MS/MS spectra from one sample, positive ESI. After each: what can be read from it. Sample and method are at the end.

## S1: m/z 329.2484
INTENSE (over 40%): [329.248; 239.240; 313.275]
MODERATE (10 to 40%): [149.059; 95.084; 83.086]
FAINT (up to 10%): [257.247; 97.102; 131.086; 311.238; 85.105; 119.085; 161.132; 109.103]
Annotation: Ion formula C22H33O2+; adduct and structure open. A better scan would help confirm this. Elutes at 419 s.

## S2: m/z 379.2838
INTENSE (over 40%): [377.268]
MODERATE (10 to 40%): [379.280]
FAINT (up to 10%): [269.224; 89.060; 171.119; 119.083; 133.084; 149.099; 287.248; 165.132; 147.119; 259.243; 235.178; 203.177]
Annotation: Tentative composition C23H39O4+. Elutes at 402 s.

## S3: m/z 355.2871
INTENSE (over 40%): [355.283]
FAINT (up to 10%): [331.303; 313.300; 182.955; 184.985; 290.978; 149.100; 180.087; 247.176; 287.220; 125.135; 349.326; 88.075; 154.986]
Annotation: Tentative composition C21H39O4+. A better scan would help confirm this. Elutes at 393 s.

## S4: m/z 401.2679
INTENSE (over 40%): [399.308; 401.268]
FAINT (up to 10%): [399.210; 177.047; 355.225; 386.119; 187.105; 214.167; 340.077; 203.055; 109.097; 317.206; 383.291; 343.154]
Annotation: Ion formula C23H38NaO4+; adduct and structure open. This ion alone may not settle the call. Elutes at 401 s.

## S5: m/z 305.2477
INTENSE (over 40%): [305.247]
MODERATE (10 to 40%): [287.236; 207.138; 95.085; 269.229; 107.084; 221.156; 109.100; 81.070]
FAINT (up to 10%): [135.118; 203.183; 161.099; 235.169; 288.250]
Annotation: Ion formula C20H33O2+; adduct and structure open. Elutes at 426 s.

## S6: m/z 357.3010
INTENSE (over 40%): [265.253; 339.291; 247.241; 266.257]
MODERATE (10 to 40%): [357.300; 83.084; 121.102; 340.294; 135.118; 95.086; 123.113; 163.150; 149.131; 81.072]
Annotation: Ion C21H41O4+, likely [M+H]+ of C21H40O4; structure open. A better scan would help confirm this. Confidence 0.86. Elutes at 429 s.
Assigned peaks: 95.086 C7H11+; 121.102 C9H13+; 135.118 C10H15+; 247.241 C18H31+; 265.253 C18H33O+; 339.291 C21H39O3+; 357.300 precursor

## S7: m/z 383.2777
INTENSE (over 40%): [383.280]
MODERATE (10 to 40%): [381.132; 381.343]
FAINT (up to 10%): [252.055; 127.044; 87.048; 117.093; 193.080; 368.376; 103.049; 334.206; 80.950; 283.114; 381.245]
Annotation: Tentative composition C22H39O5+. A better scan would help confirm this. Elutes at 432 s.

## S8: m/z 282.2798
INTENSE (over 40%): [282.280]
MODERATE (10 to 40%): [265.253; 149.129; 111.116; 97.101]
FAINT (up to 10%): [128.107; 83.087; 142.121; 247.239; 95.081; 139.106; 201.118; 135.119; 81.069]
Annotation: Ion C18H36NO+, likely [M+H]+ of C18H35NO; structure open. Elutes at 424 s.

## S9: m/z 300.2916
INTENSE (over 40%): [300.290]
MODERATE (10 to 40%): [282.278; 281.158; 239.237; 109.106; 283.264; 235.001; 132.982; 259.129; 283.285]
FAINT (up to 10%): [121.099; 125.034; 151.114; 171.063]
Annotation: Tentative composition C18H38NO2+. Elutes at 395 s.

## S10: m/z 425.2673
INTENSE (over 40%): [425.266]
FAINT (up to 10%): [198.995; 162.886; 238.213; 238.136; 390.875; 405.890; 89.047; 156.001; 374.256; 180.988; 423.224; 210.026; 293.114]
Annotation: Tentative composition C27H37O4+. A better scan would help confirm this. Elutes at 397 s.

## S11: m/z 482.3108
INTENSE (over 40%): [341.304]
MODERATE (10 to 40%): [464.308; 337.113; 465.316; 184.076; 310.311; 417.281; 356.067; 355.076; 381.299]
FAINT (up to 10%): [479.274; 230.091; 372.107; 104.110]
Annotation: Tentative composition C26H44NO7+. The call may need more than this one scan. Confidence 0.55. Elutes at 411 s.
Assigned peaks: 184.076 C12H10NO+; 310.311 C20H40NO+; 341.304 C21H41O3+; 381.299 C23H41O4+

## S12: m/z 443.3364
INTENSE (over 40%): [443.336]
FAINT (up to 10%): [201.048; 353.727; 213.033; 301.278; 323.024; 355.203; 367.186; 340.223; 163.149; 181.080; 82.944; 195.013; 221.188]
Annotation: Tentative composition C23H48NaO6+. This ion alone may not settle the call. Elutes at 392 s.

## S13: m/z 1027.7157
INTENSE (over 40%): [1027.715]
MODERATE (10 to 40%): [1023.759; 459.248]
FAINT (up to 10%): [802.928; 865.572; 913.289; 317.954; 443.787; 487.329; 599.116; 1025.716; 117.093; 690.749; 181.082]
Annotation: Tentative composition C51H104NaO18+. This ion alone may not settle the call. Elutes at 396 s.

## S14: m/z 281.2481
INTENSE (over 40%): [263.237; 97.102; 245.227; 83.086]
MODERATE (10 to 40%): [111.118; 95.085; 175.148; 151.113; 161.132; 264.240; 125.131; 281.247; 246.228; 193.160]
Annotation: Ion C18H33O2+, likely [M+H]+ of C18H32O2; structure open. Confidence 0.83. Elutes at 429 s.
Assigned peaks: 83.086 C6H11+; 95.085 C7H11+; 97.102 C7H13+; 111.118 C8H15+; 151.113 C10H15O+; 193.160 C13H21O+; 245.227 C18H29+; 263.237 C18H31O+; 281.247 precursor

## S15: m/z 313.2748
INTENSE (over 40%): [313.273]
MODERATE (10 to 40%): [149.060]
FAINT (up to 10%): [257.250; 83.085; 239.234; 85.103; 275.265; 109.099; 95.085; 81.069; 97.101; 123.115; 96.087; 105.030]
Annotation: Tentative composition C19H37O3+. A better scan would help confirm this. Elutes at 415 s.

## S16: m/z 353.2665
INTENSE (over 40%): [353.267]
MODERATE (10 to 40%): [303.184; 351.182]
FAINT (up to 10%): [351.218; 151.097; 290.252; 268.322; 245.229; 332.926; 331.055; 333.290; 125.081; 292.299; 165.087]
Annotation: Tentative composition C21H37O4+. A better scan would help confirm this. Elutes at 413 s.

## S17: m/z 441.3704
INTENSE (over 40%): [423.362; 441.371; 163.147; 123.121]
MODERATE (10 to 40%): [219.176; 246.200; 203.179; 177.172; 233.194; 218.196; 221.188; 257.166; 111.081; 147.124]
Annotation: Tentative composition C30H49O2+. Much of the strong signal is not assigned to this ion. Elutes at 389 s.

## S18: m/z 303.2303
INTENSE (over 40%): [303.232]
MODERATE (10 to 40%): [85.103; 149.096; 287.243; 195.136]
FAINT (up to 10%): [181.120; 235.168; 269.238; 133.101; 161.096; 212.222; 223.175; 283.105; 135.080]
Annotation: Tentative composition C20H31O2+. A better scan would help confirm this. Elutes at 427 s.

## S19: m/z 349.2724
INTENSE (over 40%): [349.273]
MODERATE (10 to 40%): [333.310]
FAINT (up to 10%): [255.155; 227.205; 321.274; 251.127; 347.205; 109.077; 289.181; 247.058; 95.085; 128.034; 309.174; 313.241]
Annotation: Tentative composition C22H37O3+. A better scan would help confirm this. Elutes at 427 s.

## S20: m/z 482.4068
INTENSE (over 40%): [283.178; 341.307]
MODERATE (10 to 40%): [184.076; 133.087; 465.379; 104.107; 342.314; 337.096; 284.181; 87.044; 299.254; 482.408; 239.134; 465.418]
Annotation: Losses from the precursor: NH3 to 465.379. Candidate ion formulas, none certain: C29H53N3NaO+ (58% of fragment height). The first would be C29H53N3O as [M+Na]+. Under C29H53N3NaO+: main product ions: 465.379 C29H50N2NaO+, 283.178 C16H24N2NaO+, 104.107 C5H14NO+. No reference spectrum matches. Elutes at 401 s.

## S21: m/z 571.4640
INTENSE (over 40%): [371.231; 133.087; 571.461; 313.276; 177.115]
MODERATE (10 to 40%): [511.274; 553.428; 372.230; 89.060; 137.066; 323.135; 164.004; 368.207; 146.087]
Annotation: Small ions: 89.060 C4H9O2+. Possible markers: 89.060 (polyethylene glycol unit). No confident formula. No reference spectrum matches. Elutes at 400 s.

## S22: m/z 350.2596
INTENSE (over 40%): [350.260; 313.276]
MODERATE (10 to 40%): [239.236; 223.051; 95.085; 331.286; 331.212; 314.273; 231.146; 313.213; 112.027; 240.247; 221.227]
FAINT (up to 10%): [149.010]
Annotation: Small ions: 95.085 C7H11+. No confident formula. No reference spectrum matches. Elutes at 422 s.

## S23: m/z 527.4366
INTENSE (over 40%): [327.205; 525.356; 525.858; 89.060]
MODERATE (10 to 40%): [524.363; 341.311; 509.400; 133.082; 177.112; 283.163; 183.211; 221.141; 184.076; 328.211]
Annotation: Small ions: 89.060 C4H9O2+. Possible markers: 89.060 (polyethylene glycol unit). No confident formula. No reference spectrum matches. Elutes at 400 s.

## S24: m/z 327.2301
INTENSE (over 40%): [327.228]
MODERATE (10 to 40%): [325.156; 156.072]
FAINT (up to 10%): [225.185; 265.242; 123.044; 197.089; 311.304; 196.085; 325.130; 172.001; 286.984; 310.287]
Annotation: Tentative composition C20H32NaO2+. A better scan would help confirm this. Elutes at 424 s.

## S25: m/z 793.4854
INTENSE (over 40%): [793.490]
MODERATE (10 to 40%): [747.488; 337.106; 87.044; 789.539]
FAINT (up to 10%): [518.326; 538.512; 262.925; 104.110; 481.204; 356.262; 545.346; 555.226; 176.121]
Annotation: Small ions: 87.044 C4H7O2+. No confident formula. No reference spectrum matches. Elutes at 391 s.

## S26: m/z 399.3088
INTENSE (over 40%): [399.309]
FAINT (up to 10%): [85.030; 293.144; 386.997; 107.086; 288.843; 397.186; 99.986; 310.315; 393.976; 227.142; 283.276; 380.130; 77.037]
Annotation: Ion formula C21H44NaO5+; adduct and structure open. This ion alone may not settle the call. Elutes at 395 s.

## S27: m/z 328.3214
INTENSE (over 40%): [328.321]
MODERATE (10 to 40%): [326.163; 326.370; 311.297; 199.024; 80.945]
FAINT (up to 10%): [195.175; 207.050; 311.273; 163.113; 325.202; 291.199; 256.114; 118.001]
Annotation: Ion formula C20H42NO2+; adduct and structure open. Elutes at 437 s.

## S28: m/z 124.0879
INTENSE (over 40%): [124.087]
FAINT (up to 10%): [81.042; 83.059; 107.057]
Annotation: Tentative composition C6H10N3+. A better scan would help confirm this. Elutes at 433 s.

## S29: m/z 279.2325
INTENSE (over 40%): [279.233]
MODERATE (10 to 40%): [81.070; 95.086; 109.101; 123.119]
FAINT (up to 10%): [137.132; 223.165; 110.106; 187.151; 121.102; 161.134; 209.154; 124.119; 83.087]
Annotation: Ion formula C18H31O2+; adduct and structure open. A better scan would help confirm this. Confidence 0.98. Elutes at 405 s.
Assigned peaks: 81.070 C6H9+; 95.086 C7H11+; 109.101 C8H13+; 121.102 C9H13+; 137.132 C10H17+; 209.154 C13H21O2+; 279.233 precursor

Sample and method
Source: Homo sapiens
Acquired on: impact
This injection: extract: ethanol-water (9:1); method: C18 reverse phase, ESI positive, Maxis Impact HD; material: feces; time: day 12; clinical group: healthy
Title: Malawi Legume Study
Repository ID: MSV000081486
